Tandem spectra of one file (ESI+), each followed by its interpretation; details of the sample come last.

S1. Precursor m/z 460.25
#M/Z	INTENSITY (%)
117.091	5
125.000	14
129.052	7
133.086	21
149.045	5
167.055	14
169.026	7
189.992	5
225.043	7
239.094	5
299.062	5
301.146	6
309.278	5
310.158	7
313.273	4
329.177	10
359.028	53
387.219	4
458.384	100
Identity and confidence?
Small ions: 149.045 C5H9O5+, 117.091 C6H13O2+. No confident formula. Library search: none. Observed at 2037 s.

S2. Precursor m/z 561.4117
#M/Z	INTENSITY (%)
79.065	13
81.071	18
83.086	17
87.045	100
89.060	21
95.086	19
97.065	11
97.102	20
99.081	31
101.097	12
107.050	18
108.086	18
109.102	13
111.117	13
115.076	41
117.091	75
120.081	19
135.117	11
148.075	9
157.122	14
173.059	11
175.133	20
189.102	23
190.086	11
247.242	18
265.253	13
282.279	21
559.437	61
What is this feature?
Small ions: 120.081 C8H10N+, 117.091 C6H13O2+, 115.076 C6H11O2+, 111.117 C8H15+, 109.102 C8H13+, 107.050 C7H7O+, 101.097 C6H13O+, 99.081 C6H11O+, 97.102 C7H13+, 97.065 C6H9O+, 95.086 C7H11+, 89.060 C4H9O2+, 87.045 C4H7O2+, 83.086 C6H11+, 81.071 C6H9+. Often a marker: 120.081 (phenylalanine immonium), 89.060 (polyethylene glycol unit); isomers are possible. No confident formula. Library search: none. Observed at 2038 s.

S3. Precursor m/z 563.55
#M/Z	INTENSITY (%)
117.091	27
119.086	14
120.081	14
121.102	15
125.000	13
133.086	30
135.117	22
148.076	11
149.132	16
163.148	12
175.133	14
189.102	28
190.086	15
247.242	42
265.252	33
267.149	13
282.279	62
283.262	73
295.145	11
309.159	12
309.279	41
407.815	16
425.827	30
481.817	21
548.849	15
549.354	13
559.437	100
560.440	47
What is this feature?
Possibly a dimer of the ion at 282.279. Small ions: 121.102 C9H13+, 120.081 C8H10N+, 119.086 C9H11+, 117.091 C6H13O2+. No confident formula. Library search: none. Observed at 2038 s.

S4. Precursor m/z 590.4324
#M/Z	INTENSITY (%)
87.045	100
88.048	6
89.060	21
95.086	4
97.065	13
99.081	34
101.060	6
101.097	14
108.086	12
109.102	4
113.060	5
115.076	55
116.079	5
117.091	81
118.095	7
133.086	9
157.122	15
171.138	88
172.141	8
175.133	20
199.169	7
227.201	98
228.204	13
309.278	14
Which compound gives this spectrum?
Small ions: 117.091 C6H13O2+, 115.076 C6H11O2+, 113.060 C6H9O2+, 101.097 C6H13O+, 101.060 C5H9O2+, 99.081 C6H11O+, 97.065 C6H9O+, 89.060 C4H9O2+, 87.045 C4H7O2+. Often a marker: 89.060 (polyethylene glycol unit); isomers are possible. No confident formula. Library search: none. Observed at 2039 s.

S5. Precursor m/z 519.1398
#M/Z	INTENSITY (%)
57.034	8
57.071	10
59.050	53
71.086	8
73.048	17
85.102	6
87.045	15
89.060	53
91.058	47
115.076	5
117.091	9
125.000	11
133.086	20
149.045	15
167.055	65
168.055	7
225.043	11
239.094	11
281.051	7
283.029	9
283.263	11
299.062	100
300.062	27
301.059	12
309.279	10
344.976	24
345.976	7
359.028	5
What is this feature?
Reads as siloxane background ion. Confidence 0.95. Observed at 2039 s.

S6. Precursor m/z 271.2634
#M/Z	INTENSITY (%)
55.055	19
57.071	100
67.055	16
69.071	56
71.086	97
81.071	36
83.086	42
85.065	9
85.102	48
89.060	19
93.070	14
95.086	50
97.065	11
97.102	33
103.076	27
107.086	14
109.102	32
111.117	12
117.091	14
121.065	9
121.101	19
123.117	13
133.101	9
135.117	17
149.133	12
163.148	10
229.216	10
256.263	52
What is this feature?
Small ions: 117.091 C6H13O2+, 111.117 C8H15+, 103.076 C5H11O2+, 97.102 C7H13+, 89.060 C4H9O2+, 85.102 C6H13+, 85.065 C5H9O+, 83.086 C6H11+, 71.086 C5H11+, 69.071 C5H9+, 67.055 C5H7+. Often a marker: 89.060 (polyethylene glycol unit); isomers are possible. No confident formula. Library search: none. Observed at 2040 s.

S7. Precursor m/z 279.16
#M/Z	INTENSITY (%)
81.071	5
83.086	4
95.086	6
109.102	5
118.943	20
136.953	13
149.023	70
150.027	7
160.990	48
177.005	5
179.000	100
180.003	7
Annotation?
Small ions: 95.086 C7H11+, 81.071 C6H9+. No confident formula. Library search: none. Observed at 2040 s.

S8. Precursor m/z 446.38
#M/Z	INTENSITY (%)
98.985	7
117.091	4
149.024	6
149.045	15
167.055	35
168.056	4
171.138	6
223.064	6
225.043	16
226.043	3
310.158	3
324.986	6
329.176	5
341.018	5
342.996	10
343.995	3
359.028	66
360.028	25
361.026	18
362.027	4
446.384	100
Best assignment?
Reads as siloxane background ion. Confidence 0.95. Observed at 2040 s.

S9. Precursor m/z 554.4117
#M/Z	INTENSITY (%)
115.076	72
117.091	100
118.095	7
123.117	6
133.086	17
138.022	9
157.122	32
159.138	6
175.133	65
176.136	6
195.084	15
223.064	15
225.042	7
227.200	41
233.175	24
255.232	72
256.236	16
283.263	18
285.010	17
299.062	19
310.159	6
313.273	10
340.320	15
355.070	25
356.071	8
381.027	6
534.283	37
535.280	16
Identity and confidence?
Small ions: 123.117 C9H15+, 117.091 C6H13O2+, 115.076 C6H11O2+. No confident formula. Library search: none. Observed at 2040 s.

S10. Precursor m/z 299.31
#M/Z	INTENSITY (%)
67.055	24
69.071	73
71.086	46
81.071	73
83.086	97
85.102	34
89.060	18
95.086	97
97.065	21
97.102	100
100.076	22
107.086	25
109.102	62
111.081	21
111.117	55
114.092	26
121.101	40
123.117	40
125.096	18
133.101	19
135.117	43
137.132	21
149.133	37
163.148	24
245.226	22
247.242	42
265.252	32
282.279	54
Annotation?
Small ions: 97.102 C7H13+, 97.065 C6H9O+, 95.086 C7H11+, 89.060 C4H9O2+, 85.102 C6H13+, 83.086 C6H11+, 81.071 C6H9+, 71.086 C5H11+, 69.071 C5H9+, 67.055 C5H7+. Often a marker: 89.060 (polyethylene glycol unit); isomers are possible. No confident formula. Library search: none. Observed at 2041 s.

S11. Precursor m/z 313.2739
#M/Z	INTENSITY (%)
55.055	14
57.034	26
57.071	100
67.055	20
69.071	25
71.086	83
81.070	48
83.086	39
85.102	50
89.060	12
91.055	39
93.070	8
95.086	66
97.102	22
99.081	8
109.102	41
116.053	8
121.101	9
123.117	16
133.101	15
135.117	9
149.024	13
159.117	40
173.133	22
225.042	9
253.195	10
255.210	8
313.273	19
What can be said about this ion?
Small ions: 123.117 C9H15+, 109.102 C8H13+, 99.081 C6H11O+, 97.102 C7H13+, 95.086 C7H11+, 93.070 C7H9+, 91.055 C7H7+, 89.060 C4H9O2+, 85.102 C6H13+, 83.086 C6H11+, 81.070 C6H9+, 71.086 C5H11+, 69.071 C5H9+, 67.055 C5H7+, 57.034 C3H5O+. Often a marker: 91.055 (benzyl or tropylium); isomers are possible. No confident formula. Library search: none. Observed at 2042 s.

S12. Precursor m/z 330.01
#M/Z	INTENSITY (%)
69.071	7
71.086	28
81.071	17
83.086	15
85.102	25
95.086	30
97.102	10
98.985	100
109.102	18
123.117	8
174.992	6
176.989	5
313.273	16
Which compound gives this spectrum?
Small ions: 123.117 C9H15+, 109.102 C8H13+, 97.102 C7H13+, 95.086 C7H11+, 85.102 C6H13+, 83.086 C6H11+, 81.071 C6H9+, 71.086 C5H11+, 69.071 C5H9+. No confident formula. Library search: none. Observed at 2043 s.

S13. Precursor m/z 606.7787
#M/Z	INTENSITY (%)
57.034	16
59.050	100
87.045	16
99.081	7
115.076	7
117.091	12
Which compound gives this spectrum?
Small ions: 117.091 C6H13O2+, 115.076 C6H11O2+, 99.081 C6H11O+, 87.045 C4H7O2+, 59.050 C3H7O+. No confident formula. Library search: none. Observed at 2043 s.

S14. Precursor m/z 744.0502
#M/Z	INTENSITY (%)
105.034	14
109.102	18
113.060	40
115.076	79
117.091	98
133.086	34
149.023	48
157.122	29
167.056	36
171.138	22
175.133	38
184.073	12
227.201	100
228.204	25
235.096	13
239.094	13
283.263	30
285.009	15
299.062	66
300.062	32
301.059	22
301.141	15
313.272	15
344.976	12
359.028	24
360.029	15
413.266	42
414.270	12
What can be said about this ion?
Small ions: 117.091 C6H13O2+, 115.076 C6H11O2+, 113.060 C6H9O2+, 109.102 C8H13+. No confident formula. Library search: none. Observed at 2043 s.

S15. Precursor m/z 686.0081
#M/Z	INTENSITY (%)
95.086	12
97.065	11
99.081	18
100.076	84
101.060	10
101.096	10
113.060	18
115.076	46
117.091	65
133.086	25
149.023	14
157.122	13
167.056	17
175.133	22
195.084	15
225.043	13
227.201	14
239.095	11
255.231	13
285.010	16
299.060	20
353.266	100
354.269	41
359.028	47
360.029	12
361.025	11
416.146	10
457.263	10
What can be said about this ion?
Small ions: 117.091 C6H13O2+, 115.076 C6H11O2+, 113.060 C6H9O2+, 101.096 C6H13O+, 101.060 C5H9O2+, 100.076 C5H10NO+, 99.081 C6H11O+, 97.065 C6H9O+, 95.086 C7H11+. No confident formula. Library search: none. Observed at 2044 s.

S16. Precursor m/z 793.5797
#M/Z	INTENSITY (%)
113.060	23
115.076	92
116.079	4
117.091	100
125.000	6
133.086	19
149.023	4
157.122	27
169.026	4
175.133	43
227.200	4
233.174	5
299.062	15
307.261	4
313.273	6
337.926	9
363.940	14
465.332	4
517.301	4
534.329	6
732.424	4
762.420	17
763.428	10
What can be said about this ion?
Small ions: 117.091 C6H13O2+, 115.076 C6H11O2+, 113.060 C6H9O2+. No confident formula. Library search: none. Observed at 2044 s.

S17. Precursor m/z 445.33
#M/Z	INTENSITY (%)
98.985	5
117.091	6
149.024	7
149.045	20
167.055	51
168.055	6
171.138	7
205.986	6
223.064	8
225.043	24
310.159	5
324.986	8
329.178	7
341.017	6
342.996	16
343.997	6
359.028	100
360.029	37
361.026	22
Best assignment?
Reads as siloxane background ion. Confidence 0.95. Observed at 2045 s.

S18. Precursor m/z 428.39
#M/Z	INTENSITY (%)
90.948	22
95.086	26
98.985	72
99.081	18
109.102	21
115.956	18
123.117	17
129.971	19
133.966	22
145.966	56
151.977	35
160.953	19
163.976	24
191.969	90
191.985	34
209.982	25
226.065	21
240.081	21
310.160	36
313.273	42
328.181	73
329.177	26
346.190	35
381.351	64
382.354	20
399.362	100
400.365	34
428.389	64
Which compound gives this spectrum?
Small ions: 123.117 C9H15+, 109.102 C8H13+, 99.081 C6H11O+, 95.086 C7H11+. No confident formula. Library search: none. Observed at 2045 s.

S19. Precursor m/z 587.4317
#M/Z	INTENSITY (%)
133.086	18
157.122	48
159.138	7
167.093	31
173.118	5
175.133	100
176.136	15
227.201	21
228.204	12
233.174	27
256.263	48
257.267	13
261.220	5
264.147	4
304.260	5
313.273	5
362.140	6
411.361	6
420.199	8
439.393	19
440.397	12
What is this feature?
Small ions: 167.093 C7H11N4O+. No confident formula. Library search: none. Observed at 2047 s.

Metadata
Organism: Theonella swinhoei
Acquired on: Q Exactive
Material: whole sponge
Strain: yellow chemotype
Study: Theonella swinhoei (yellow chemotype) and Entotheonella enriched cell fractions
